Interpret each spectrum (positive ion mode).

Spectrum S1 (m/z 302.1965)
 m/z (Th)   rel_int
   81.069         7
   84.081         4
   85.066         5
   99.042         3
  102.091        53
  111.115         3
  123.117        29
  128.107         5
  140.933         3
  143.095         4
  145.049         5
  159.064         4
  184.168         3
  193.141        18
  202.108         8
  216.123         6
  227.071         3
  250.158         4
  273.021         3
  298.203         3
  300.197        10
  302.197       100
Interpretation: Ion C15H28NO5+, likely [M+H]+ of C15H27NO5; structure open. Confidence 0.70. It comes off at 17 s.
Peak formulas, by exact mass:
- 81.069 = C6H9+
- 84.081 = C5H10N+
- 102.091 = C5H12NO+
- 123.117 = C9H15+ (C6H13NO5 lost)
- 128.107 = C7H14NO+ (C8H14O4 lost)
- 145.049 = C6H9O4+ (C9H19NO lost)
- 202.108 = C9H16NO4+ (C6H12O lost)
- 216.123 = C10H18NO4+ (C5H10O lost)
- 302.197 = C15H28NO5+ (precursor)
Chance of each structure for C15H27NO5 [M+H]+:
- CC1(C)CC(OC(=O)CCC(=O)O)CC(C)(C)N1CCO (0.18)
- CCON1C(C)(C)CC(OC(=O)CCC(=O)O)CC1(C)C (0.06)
- none of these (0.76)

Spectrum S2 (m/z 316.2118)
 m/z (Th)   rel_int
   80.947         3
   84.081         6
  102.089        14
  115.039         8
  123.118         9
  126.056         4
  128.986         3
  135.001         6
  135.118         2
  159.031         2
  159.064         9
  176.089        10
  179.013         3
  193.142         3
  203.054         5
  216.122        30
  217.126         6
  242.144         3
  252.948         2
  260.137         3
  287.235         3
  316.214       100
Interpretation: Ion formula probably C16H30NO5+. It comes off at 17 s.

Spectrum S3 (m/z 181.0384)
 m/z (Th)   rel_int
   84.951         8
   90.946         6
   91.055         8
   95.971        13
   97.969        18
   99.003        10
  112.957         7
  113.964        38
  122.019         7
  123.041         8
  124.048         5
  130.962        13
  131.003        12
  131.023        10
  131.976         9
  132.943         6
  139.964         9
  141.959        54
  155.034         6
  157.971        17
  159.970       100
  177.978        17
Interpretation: Likely inorganic or metal-containing ion. Confidence 0.80. It comes off at 26 s.

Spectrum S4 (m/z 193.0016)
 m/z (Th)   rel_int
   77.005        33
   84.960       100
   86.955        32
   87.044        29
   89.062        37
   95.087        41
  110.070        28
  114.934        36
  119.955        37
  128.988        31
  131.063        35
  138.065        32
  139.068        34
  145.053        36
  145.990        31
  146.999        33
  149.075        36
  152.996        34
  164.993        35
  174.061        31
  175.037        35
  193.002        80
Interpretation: Unassigned. It comes off at 31 s.

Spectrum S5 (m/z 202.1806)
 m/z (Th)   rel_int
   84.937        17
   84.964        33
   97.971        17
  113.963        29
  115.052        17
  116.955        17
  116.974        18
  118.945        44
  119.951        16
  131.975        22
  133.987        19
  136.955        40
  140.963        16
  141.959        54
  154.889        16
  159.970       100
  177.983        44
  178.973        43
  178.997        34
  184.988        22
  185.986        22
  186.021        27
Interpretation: Ion formula probably C11H24NO2+. Much of the strong signal is not assigned to this ion. It comes off at 35 s.

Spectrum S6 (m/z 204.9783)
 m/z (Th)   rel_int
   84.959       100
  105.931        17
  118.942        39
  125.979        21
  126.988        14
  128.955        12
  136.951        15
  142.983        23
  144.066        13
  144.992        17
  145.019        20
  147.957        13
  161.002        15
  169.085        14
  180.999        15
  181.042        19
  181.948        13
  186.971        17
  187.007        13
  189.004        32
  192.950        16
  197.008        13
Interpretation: No confident match or formula. It comes off at 44 s.

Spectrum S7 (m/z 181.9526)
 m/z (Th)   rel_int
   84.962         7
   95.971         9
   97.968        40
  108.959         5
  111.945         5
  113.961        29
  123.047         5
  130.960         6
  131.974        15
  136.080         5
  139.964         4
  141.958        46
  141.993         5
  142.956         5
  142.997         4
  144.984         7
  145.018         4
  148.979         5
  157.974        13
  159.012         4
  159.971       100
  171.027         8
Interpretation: Likely inorganic or metal-containing ion. Confidence 0.80. It comes off at 67 s.

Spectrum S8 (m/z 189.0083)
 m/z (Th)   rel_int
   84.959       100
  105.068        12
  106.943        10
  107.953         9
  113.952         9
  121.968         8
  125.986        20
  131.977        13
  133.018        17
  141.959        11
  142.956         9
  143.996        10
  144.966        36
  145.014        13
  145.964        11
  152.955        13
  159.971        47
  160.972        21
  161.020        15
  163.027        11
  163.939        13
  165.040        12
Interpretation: Likely inorganic or metal-containing ion. Confidence 0.65. It comes off at 77 s.

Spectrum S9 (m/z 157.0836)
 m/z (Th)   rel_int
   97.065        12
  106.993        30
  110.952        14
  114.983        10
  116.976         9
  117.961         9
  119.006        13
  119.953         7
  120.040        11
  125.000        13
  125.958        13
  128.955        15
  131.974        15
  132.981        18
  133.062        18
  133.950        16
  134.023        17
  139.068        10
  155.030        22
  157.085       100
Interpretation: Ion formula probably C6H14NaO3+. The call may need more than this one scan. Much of the strong signal is not assigned to this ion. It comes off at 109 s.

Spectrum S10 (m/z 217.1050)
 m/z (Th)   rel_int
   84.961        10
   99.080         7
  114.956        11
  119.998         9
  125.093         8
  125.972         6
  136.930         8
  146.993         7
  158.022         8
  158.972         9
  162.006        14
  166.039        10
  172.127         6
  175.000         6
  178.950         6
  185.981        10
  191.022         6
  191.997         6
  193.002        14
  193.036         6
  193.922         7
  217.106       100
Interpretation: Ion formula probably C8H18NaO5+. Another ion of the same compound would help confirm this. It comes off at 111 s.

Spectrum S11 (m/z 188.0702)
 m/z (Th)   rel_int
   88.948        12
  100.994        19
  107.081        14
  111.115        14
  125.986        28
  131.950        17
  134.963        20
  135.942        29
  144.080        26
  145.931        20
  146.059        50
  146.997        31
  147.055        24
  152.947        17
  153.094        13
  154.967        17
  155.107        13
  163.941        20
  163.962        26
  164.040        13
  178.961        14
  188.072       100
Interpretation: Ion formula probably C11H10NO2+. Much of the strong signal is not assigned to this ion. It comes off at 115 s.

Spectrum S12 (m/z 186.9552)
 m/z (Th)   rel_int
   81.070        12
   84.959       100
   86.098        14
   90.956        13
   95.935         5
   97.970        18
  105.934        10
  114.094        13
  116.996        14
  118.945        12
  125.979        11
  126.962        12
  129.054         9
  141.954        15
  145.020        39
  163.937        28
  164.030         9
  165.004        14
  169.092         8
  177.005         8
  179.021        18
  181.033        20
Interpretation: Likely inorganic or metal-containing ion. This scan alone may not settle the call. Confidence 0.75. It comes off at 123 s.

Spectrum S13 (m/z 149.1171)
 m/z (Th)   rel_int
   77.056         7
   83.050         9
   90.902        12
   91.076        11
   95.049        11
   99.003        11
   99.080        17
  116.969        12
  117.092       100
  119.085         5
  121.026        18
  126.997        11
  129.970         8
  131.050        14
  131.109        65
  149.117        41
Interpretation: The ion is C7H17O3+. This scan alone may not settle the call. It comes off at 142 s.

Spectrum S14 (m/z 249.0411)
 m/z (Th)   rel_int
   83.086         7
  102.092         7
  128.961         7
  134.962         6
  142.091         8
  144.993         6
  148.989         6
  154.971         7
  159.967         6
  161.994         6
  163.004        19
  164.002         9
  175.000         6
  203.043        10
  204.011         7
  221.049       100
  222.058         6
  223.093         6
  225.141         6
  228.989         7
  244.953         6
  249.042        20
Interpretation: Ion formula probably C12H10ClN2O2+. This scan alone may not settle the call. It comes off at 145 s.

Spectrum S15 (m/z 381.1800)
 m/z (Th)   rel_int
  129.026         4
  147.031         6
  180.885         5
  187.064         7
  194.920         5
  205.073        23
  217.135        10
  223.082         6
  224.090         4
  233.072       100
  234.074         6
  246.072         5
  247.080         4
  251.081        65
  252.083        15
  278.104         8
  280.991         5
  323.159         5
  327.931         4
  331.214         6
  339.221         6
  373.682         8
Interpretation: Ion formula probably C22H25N2O4+. This scan alone may not settle the call. It comes off at 146 s.

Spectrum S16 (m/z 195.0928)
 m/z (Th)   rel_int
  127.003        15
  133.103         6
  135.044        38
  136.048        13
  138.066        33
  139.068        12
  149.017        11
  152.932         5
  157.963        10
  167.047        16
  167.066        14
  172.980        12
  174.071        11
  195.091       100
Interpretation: No confident match or formula. It comes off at 148 s.

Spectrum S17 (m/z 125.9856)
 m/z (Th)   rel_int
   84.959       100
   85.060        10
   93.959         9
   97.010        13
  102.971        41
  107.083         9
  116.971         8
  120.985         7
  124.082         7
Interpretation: Likely calcium adduct ion: CaC3H4NO2+. Confidence 0.65. It comes off at 166 s.

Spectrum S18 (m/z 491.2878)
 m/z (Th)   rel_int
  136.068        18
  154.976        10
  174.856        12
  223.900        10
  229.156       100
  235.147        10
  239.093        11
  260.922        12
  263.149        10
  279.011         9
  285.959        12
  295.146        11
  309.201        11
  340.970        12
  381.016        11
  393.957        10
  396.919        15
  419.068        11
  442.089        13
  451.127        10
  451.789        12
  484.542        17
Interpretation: Ion formula probably C25H39N4O6+. Much of the strong signal is not assigned to this ion. It comes off at 192 s.

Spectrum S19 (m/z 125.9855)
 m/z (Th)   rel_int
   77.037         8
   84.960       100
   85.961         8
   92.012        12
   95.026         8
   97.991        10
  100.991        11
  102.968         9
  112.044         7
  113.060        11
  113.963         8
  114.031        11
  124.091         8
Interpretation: Likely calcium adduct ion: CaC3H4NO2+. This scan alone may not settle the call. Confidence 0.85. It comes off at 245 s.

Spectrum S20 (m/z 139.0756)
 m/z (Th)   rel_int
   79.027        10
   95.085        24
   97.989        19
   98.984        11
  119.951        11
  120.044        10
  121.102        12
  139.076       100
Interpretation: Ion formula probably C8H11O2+. It comes off at 260 s.

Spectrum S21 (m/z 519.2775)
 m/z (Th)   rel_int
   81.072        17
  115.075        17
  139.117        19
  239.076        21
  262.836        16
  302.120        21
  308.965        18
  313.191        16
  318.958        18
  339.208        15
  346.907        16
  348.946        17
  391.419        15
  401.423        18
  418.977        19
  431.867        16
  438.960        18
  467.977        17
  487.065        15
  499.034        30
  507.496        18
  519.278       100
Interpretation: Ion formula probably C23H44NaO11+. Another ion of the same compound would help confirm this. Much of the strong signal is not assigned to this ion. It comes off at 283 s.

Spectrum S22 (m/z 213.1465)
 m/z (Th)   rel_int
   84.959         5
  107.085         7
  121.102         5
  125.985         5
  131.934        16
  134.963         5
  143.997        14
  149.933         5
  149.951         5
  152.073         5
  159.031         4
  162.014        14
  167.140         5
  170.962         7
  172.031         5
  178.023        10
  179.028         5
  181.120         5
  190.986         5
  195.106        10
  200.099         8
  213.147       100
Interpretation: Neutral losses: CH4O to 181.120, CH2O2 to 167.140. It comes off at 284 s.

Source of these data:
Acquired on: maXis 4G
Study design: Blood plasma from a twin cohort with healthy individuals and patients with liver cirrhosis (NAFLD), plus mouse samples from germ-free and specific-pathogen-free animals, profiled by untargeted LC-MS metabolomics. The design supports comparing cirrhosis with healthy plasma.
Sample: run type: blank
Data set: Nobel twin study blood plasma
Repository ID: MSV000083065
